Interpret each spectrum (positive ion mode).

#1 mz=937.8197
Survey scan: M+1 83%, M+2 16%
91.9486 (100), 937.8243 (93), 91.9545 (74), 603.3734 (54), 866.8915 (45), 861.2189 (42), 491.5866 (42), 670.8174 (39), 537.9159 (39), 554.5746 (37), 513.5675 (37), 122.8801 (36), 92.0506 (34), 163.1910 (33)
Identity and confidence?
Tentative composition C59H110NaO6+. A better scan would help confirm this. Some main peaks are unassigned, so the spectrum may be mixed. It comes off at 21.8 min. Energy setting: 27.5.

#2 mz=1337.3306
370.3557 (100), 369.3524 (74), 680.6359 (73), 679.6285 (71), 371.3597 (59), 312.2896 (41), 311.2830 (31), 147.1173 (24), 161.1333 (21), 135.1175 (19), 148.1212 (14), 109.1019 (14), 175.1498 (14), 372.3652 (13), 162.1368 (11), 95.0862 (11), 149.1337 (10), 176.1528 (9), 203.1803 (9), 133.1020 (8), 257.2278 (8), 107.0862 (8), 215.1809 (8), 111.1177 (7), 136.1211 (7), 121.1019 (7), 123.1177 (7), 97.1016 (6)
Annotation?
No confident formula. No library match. The spectrum may be mixed. It comes off at 22.0 min. Energy setting: 27.5.

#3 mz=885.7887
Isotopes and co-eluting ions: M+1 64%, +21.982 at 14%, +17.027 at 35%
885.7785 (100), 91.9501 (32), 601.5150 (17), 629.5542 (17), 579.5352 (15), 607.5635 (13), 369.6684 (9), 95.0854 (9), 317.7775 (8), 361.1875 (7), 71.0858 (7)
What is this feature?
Composition C55H106NaO6+; not identified further. Likely class: Glycerolipids. Confidence 0.96. It comes off at 21.7 min. Energy setting: 27.5.
Assigned peaks: 71.0858 = C5H11+ | 601.5150 = C37H70NaO4+ | 629.5542 = C39H74NaO4+

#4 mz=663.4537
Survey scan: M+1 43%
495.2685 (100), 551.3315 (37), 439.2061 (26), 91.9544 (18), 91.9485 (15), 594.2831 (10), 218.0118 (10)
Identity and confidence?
[M+H]+ of C42H63O4P, probably Tris(2,4-di-tert-butylphenyl)phosphate, CC(C)(C)c1ccc(OP(=O)(Oc2ccc(C(C)(C)C)cc2C(C)(C)C)Oc2ccc(C(C)(C)C)cc2C(C)(C)C)c(C(C)(C)C)c1. Confidence 0.75. It comes off at 21.7 min. Energy setting: 27.5.
Candidates for C42H63O4P [M+H]+, with the chance of each: Tris(2,4-di-tert-butylphenyl)phosphate, CC(C)(C)c1ccc(OP(=O)(Oc2ccc(C(C)(C)C)cc2C(C)(C)C)Oc2ccc(C(C)(C)C)cc2C(C)(C)C)c(C(C)(C)C)c1 75% | tris(3,5-ditert-butylphenyl) phosphate, CC(C)(C)c1cc(OP(=O)(Oc2cc(C(C)(C)C)cc(C(C)(C)C)c2)Oc2cc(C(C)(C)C)cc(C(C)(C)C)c2)cc(C(C)(C)C)c1 4% | something else 21%
Assigned peaks: 439.2061 = C26H32O4P+ | 495.2685 = C30H40O4P+ | 551.3315 = C34H48O4P+

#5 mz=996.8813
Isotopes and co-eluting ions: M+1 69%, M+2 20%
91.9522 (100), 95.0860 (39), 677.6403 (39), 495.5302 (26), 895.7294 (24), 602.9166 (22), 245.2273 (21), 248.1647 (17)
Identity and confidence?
Tentative composition C64H118NO6+. A better scan would help confirm this. Some main peaks are unassigned, so the spectrum may be mixed. It comes off at 21.6 min. Energy setting: 27.5.

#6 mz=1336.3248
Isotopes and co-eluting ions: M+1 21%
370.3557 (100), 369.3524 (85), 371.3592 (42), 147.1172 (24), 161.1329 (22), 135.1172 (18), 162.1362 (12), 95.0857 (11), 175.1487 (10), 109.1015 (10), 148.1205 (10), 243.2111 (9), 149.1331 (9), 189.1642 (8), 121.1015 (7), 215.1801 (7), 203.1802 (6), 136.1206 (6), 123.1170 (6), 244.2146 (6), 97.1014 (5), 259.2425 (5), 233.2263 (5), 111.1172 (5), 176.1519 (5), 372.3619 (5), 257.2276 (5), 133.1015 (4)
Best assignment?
No confident formula. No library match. It comes off at 21.9 min. Energy setting: 27.5.

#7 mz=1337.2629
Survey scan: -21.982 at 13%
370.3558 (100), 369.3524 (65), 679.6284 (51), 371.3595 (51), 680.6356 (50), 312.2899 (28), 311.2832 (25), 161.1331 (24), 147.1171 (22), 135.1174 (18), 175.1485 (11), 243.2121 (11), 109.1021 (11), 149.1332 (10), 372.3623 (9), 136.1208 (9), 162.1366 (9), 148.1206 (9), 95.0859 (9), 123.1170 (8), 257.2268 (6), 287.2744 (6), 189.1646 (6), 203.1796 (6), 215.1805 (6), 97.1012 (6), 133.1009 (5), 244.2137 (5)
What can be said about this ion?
No confident formula. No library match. It comes off at 22.0 min. Energy setting: 27.5.

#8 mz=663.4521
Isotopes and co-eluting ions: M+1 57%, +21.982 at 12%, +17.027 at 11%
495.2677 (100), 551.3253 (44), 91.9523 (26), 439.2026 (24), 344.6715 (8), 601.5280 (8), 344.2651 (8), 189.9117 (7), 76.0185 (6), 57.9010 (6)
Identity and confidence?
[M+H]+ of C42H63O4P, probably Tris(2,4-di-tert-butylphenyl)phosphate, CC(C)(C)c1ccc(OP(=O)(Oc2ccc(C(C)(C)C)cc2C(C)(C)C)Oc2ccc(C(C)(C)C)cc2C(C)(C)C)c(C(C)(C)C)c1. Confidence 0.75. It comes off at 22.1 min. Energy setting: 27.5.
Candidates for C42H63O4P [M+H]+, with the chance of each: Tris(2,4-di-tert-butylphenyl)phosphate, CC(C)(C)c1ccc(OP(=O)(Oc2ccc(C(C)(C)C)cc2C(C)(C)C)Oc2ccc(C(C)(C)C)cc2C(C)(C)C)c(C(C)(C)C)c1 75% | tris(3,5-ditert-butylphenyl) phosphate, CC(C)(C)c1cc(OP(=O)(Oc2cc(C(C)(C)C)cc(C(C)(C)C)c2)Oc2cc(C(C)(C)C)cc(C(C)(C)C)c2)cc(C(C)(C)C)c1 4% | something else 21%
Assigned peaks: 439.2026 = C26H32O4P+ | 495.2677 = C30H40O4P+ | 551.3253 = C34H48O4P+

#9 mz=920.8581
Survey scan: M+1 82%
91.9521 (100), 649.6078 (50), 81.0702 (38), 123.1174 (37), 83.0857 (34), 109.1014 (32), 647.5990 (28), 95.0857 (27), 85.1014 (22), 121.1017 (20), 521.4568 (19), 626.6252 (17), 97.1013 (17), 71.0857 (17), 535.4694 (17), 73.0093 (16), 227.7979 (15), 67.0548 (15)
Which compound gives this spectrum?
Composition C58H114NO6+; not identified further. Confidence 0.98. It comes off at 21.9 min. Energy setting: 27.5.
Assigned peaks: 67.0548 = C5H7+ | 71.0857 = C5H11+ | 81.0702 = C6H9+ | 83.0857 = C6H11+ | 85.1014 = C6H13+ | 95.0857 = C7H11+ | 97.1013 = C7H13+ | 109.1014 = C8H13+ | 121.1017 = C9H13+ | 123.1174 = C9H15+ | 521.4568 = C33H61O4+ | 535.4694 = C34H63O4+ | 647.5990 = C42H79O4+ | 649.6078 = C42H81O4+

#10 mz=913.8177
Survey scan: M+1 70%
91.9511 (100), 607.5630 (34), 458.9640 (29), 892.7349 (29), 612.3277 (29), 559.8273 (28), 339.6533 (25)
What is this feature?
Composition C57H110NaO6+; not identified further. Another ion of the same compound would help confirm this. Some main peaks are unassigned, so the spectrum may be mixed. It comes off at 22.1 min. Energy setting: 27.5.

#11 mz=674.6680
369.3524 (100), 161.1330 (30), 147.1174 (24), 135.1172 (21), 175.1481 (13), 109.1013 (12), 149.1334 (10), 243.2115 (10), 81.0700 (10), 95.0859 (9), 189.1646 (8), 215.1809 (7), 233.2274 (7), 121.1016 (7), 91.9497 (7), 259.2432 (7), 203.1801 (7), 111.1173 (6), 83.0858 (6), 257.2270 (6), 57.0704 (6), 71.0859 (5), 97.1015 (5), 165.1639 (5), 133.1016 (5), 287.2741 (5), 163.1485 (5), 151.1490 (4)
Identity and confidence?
No confident formula. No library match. It comes off at 22.0 min. Energy setting: 27.5.

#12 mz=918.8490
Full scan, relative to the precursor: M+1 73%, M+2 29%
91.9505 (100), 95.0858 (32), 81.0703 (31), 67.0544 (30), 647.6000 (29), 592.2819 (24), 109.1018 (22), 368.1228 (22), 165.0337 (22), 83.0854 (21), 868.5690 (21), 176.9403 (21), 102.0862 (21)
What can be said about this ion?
Tentative composition C58H112NO6+. It comes off at 21.6 min. Energy setting: 27.5.

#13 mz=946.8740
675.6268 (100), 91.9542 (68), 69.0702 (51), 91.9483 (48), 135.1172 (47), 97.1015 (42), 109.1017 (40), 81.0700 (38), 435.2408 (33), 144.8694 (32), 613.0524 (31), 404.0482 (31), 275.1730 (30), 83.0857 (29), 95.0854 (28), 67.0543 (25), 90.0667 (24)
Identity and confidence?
Tentative composition C60H116NO6+. Confidence 0.71. It comes off at 21.9 min. Energy setting: 27.5.
Assigned peaks: 67.0543 = C5H7+ | 69.0702 = C5H9+ | 81.0700 = C6H9+ | 83.0857 = C6H11+ | 95.0854 = C7H11+ | 97.1015 = C7H13+ | 109.1017 = C8H13+ | 135.1172 = C10H15+ | 675.6268 = C44H83O4+

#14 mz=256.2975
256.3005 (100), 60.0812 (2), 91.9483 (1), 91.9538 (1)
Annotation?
[M]+ of C17H38N; probably Trimethyltetradecylammonium, CCCCCCCCCCCCCC[N+](C)(C)C or a near isomer. Confidence 0.74. It comes off at 21.9 min. Energy setting: 27.5.
Candidates for C17H38N [M]+, with the chance of each: Trimethyltetradecylammonium, CCCCCCCCCCCCCC[N+](C)(C)C 40% | something else 60%
Assigned peaks: 60.0812 = C3H10N+ | 256.3005 = C17H38N+ precursor

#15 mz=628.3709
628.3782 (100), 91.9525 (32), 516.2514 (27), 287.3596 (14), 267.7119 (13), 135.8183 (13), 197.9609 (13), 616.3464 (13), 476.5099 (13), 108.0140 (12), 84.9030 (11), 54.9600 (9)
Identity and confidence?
Tentative composition C38H50N3O5+. A better scan would help confirm this. Some main peaks are unassigned, so the spectrum may be mixed. It comes off at 21.9 min. Energy setting: 27.5.

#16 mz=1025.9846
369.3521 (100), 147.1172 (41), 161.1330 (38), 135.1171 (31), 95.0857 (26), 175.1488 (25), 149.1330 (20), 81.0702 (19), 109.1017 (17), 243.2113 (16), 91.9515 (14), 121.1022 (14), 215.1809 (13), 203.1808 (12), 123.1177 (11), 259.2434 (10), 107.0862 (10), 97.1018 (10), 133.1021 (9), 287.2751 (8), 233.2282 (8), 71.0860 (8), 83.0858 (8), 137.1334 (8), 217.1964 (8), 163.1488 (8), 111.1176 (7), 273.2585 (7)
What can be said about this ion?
No confident formula. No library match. It comes off at 21.8 min. Energy setting: 27.5.

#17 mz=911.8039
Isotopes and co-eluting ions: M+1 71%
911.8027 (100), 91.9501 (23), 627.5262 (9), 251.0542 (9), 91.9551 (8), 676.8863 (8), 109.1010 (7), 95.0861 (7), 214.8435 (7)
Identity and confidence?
Tentative composition C59H107O6+. A better scan would help confirm this. It comes off at 21.7 min. Energy setting: 27.5.

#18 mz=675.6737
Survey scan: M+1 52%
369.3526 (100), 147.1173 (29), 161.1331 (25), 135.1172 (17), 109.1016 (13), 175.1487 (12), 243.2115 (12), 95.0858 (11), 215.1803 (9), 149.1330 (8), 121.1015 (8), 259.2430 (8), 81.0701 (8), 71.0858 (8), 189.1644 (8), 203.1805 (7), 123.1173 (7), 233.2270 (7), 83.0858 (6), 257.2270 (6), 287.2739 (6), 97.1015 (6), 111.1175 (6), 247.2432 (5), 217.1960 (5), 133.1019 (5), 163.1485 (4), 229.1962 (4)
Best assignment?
Tentative formulas, best first: C44H87N2O2+ (100% of fragment height); C49H87+ (100% of fragment height). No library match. It comes off at 21.8 min. Energy setting: 27.5.

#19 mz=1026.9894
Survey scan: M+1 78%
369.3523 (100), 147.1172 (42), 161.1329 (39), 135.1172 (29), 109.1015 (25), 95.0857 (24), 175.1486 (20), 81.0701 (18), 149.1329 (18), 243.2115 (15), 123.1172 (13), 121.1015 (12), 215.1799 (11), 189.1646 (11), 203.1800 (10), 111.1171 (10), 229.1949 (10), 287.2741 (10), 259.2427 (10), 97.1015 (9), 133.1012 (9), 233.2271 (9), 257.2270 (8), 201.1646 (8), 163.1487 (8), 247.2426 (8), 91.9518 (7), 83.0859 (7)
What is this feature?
No confident formula. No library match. It comes off at 21.8 min. Energy setting: 27.5.

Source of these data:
Acquired on: Thermo Q Exactive Orbitrap
Run type: blank
Data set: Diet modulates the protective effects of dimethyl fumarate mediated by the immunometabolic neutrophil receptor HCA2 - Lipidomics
